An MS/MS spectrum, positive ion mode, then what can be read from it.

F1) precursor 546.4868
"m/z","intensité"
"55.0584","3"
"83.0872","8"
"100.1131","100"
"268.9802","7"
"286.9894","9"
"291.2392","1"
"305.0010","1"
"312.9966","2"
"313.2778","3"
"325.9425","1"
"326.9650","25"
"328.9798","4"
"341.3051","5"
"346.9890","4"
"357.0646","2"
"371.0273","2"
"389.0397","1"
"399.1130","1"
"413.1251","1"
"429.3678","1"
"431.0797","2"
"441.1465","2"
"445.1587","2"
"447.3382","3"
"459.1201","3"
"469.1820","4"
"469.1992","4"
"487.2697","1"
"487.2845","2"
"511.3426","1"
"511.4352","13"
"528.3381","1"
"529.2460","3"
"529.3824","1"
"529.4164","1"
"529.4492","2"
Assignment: Fragments with one fitting formula: 100.1131 C6H14N+. Ranked ion formulas (unconfirmed): C35H64NO3+ 0.09. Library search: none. tR 5.5 min.

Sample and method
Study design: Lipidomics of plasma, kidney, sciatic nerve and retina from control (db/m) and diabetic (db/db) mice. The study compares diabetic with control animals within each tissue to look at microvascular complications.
Run type: pooled QC
Project: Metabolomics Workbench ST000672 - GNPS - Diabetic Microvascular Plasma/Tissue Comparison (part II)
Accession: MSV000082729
